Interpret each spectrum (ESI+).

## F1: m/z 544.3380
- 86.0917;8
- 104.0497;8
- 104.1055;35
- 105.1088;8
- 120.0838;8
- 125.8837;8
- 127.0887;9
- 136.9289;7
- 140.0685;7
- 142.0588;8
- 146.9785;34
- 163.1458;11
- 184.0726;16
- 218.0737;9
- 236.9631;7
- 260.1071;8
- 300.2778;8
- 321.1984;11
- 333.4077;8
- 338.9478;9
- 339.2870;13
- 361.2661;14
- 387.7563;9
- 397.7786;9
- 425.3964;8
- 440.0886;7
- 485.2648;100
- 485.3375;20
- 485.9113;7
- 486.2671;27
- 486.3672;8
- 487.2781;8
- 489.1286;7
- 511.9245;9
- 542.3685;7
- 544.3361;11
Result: A weak lead: LPC 20:4, C28H50NO7P, [M+H]+. Observed at 415 s.
Peaks: 544.3361 C28H51NO7P+ (precursor) | 487.2781 C25H44O7P+ | 485.3375 C27H50O5P+ | 485.2648 C25H42O7P+ | 339.2870 C21H39O3+ | 260.1071 C18H14NO+ | 104.1055 C5H14NO+ | 104.0497 C7H6N+

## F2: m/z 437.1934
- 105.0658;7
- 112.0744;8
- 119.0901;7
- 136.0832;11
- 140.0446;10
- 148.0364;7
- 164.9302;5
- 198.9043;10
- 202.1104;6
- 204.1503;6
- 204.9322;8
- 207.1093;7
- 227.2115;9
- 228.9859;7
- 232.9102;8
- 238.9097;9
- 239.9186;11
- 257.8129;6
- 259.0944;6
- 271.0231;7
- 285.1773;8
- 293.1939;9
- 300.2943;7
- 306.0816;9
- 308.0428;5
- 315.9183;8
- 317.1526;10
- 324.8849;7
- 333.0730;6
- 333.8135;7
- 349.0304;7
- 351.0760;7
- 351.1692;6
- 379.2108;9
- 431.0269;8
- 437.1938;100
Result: Best ion formula, uncertain: C24H30NaO6+. A better scan would help confirm this. Observed at 360 s.

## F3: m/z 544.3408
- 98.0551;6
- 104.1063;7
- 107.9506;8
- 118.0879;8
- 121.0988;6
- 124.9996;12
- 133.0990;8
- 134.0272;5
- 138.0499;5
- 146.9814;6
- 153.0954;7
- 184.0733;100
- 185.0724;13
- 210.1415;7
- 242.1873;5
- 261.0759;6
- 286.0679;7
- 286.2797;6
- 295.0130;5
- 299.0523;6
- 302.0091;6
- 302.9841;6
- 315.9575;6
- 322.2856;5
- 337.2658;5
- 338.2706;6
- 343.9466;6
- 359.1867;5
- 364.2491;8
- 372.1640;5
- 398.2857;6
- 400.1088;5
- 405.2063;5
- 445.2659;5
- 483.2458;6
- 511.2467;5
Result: A weak lead: LPC 20:4, C28H50NO7P, [M+H]+. Observed at 387 s.
Peaks: 445.2659 C23H42O6P+ | 364.2491 C21H34NO4+ | 338.2706 C20H36NO3+ | 124.9996 C2H6O4P+ | 104.1063 C5H14NO+

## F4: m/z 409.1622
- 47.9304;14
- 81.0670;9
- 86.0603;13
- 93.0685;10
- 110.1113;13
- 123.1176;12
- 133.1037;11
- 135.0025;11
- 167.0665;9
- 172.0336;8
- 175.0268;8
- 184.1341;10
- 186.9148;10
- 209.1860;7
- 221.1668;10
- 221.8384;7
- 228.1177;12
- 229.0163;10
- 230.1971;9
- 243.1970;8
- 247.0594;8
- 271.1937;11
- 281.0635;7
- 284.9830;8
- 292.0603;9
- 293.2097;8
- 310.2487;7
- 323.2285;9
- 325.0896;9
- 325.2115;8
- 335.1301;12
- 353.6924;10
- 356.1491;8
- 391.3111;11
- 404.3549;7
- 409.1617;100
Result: Best ion formula, uncertain: C22H26NaO6+. A better scan would help confirm this. Some main peaks are unassigned, so the spectrum may be mixed. Observed at 338 s.

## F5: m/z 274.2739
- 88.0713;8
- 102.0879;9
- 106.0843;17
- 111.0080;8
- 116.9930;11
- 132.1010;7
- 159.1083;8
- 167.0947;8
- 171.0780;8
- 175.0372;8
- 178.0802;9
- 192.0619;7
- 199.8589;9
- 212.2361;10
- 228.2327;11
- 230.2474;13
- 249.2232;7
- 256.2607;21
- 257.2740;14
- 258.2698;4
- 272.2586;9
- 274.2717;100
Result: Ion formula C16H36NO2+; adduct and structure open. Observed at 335 s.

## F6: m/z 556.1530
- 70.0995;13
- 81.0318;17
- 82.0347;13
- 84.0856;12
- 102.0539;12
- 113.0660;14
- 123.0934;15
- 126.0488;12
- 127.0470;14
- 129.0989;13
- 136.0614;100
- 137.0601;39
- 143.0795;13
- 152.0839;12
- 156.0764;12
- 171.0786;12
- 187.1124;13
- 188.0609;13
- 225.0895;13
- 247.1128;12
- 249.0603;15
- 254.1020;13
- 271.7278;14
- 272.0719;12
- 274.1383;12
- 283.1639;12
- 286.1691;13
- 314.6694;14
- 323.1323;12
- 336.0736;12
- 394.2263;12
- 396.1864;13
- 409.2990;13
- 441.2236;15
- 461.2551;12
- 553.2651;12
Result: Best ion formula, uncertain: C20H27N7O10P+. Observed at 164 s.
Structure candidates for C20H26N7O10P [M+H]+, most likely first: Cc1cn(C2CC(OP(=O)(O)OCC3OC(n4cnc5c(N)ncnc54)CC3O)C(CO)O2)c(=O)[nH]c1=O, p=0.38 | Cc1cn(C2CC(O)C(COP(=O)(O)OC3CC(n4cnc5c(N)ncnc54)OC3CO)O2)c(=O)[nH]c1=O, p=0.05 | not listed, p=0.57
Peaks: 336.0736 C14H15N3O5P+ | 187.1124 C13H15O+ | 156.0764 C6H10N3O2+ | 137.0601 C8H9O2+ | 136.0614 C5H6N5+ | 102.0539 C4H8NO2+

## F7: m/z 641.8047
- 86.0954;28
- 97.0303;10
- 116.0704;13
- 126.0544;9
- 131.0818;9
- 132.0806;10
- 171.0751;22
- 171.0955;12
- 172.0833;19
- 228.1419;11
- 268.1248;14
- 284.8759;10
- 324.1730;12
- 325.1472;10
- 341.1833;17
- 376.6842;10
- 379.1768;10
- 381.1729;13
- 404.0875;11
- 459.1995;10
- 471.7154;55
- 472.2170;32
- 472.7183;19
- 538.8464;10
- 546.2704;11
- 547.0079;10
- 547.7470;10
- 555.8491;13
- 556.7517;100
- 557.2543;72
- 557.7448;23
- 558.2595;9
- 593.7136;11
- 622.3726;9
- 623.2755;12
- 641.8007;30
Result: Small ions: 132.0806 C9H10N+, 116.0704 C5H10NO2+, 86.0954 C5H12N+. Possible markers: 86.0954 (leucine or isoleucine immonium). No confident formula. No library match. Observed at 172 s.

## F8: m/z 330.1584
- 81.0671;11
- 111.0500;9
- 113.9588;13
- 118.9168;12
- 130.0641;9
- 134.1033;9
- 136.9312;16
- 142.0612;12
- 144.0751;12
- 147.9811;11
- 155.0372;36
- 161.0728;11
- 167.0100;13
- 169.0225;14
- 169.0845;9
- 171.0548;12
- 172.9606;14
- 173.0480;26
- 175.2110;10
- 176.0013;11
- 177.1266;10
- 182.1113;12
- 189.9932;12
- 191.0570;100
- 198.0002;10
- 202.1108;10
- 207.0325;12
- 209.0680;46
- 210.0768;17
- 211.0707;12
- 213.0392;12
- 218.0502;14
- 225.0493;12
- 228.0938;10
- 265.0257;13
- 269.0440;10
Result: Small ions: 144.0751 C5H10N3O2+. No confident formula. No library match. Observed at 250 s.

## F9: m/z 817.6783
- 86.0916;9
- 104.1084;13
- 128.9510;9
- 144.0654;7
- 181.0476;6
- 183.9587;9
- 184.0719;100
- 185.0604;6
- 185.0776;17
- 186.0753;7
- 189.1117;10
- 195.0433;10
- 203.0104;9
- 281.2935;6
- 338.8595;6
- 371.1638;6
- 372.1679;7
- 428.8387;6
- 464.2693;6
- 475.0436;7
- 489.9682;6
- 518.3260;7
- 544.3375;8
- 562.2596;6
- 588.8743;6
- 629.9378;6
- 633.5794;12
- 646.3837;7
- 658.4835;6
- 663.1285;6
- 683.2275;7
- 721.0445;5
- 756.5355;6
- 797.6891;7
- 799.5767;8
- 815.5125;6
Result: Probably PC O-38:2, C46H90NO7P, as [M+NH4]+. Observed at 407 s.
Peaks: 281.2935 C18H37N2+ | 195.0433 C13H7O2+ | 189.1117 C9H17O4+ | 185.0604 C12H9O2+ | 181.0476 C9H9O4+ | 144.0654 C6H10NO3+

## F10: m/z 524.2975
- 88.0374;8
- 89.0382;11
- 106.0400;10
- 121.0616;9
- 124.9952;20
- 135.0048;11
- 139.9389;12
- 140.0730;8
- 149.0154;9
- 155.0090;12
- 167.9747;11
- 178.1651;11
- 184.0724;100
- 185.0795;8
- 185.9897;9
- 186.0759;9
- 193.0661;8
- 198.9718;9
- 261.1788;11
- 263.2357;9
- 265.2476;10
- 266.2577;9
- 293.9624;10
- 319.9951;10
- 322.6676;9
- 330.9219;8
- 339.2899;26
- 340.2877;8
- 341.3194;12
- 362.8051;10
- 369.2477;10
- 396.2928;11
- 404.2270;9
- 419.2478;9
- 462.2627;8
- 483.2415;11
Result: A weak lead: LPS 18:1, C24H46NO9P, [M+H]+. Observed at 406 s.
Peaks: 462.2627 C22H41NO7P+ | 339.2899 C21H39O3+ | 263.2357 C18H31O+ | 185.0795 C9H13O4+ | 155.0090 C3H8O5P+ | 89.0382 C7H5+

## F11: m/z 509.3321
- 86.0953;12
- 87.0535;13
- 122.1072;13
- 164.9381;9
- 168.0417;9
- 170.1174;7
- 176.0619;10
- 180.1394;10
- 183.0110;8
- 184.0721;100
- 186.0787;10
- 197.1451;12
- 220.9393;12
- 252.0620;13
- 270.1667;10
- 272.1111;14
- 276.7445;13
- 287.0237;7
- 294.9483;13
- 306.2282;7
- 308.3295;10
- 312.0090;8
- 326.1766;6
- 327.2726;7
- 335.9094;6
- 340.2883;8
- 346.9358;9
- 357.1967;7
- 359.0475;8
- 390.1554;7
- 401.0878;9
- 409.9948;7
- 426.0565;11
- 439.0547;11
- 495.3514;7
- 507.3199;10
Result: Best ion formula, uncertain: C24H50N2O7P+. A better scan would help confirm this. Observed at 376 s.
Structure candidates for C24H49N2O7P [M+H]+, most likely first: CCCCCCCCCCCCCCCC(=O)NC(COP(=O)([O-])OCC[N+](C)(C)C)C(=O)O, p=0.24 | not listed, p=0.76
Peaks: 308.3295 C21H42N+ | 270.1667 C14H24NO4+ | 252.0620 C8H15NO6P+ | 170.1174 C9H16NO2+ | 168.0417 C4H11NO4P+ | 86.0953 C5H12N+

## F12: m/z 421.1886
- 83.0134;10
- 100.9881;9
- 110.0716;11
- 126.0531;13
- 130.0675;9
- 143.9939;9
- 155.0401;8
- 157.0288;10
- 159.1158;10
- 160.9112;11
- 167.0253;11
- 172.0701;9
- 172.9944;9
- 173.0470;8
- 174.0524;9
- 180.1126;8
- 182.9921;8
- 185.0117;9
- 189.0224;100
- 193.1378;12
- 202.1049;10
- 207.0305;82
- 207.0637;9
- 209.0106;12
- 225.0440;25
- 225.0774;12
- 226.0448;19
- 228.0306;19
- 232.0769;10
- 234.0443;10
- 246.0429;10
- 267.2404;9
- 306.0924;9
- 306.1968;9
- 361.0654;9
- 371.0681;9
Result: Small ions: 172.0701 C6H10N3O3+, 83.0134 C4H3O2+. No confident formula. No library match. Observed at 253 s.

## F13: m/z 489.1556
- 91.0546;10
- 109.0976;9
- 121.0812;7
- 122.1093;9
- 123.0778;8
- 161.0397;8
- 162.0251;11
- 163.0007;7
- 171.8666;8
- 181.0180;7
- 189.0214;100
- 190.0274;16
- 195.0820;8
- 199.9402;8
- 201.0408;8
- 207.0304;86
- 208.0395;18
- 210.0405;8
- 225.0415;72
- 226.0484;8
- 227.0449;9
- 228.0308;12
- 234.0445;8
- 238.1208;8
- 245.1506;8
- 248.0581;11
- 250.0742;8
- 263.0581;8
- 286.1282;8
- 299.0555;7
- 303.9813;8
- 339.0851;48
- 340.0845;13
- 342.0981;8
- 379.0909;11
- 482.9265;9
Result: Likely siloxane background ion. A better scan would help confirm this. Observed at 261 s.

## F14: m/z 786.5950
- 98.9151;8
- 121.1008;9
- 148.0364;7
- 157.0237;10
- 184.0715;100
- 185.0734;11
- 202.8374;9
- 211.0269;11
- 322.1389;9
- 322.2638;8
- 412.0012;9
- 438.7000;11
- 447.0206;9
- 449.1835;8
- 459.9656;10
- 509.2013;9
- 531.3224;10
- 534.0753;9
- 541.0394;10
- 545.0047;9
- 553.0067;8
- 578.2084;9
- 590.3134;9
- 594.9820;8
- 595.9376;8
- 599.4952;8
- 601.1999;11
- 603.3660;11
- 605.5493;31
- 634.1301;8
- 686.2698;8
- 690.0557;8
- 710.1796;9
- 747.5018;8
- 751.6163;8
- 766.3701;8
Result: Ion formula C44H85NO8P+; adduct and structure open. A better scan would help confirm this. Observed at 393 s.
Peaks: 605.5493 C39H73O4+ | 322.1389 C13H25NO6P+ | 121.1008 C9H13+

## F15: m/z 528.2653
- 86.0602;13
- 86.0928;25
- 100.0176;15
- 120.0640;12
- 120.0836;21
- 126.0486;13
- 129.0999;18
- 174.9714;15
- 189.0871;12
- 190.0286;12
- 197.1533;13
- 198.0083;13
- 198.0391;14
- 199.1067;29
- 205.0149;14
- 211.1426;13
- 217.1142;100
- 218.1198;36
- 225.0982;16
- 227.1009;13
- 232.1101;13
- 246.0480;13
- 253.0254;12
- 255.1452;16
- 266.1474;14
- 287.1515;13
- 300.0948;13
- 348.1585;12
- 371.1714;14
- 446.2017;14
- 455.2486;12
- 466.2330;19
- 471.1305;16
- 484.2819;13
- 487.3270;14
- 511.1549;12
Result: Small ions: 120.0640 C4H10NO3+, 86.0602 C4H8NO+. No confident formula. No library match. Observed at 196 s.

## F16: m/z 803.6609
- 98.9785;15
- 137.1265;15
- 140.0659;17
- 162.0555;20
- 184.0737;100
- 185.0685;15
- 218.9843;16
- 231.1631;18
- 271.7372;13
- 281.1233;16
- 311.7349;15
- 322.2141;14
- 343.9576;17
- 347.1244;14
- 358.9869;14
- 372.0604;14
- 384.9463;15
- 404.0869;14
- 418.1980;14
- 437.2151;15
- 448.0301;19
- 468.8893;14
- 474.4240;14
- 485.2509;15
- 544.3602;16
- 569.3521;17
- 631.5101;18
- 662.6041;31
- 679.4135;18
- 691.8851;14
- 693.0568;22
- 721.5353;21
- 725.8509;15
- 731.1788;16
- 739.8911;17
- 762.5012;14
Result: Best ion formula, uncertain: C45H92N2O7P+. A better scan would help confirm this. Observed at 409 s.

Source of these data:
Species named by the depositors: Homo sapiens
Mass spectrometer: maXis
Study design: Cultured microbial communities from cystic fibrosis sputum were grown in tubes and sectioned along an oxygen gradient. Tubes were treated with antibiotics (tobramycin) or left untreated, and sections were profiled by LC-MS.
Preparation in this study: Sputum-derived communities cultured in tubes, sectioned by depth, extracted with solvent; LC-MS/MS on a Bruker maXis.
This injection: material: sputum culture section; treatment: tobramycin
Project: 3D WinCF Tubes
Keywords: cystic fibrosis
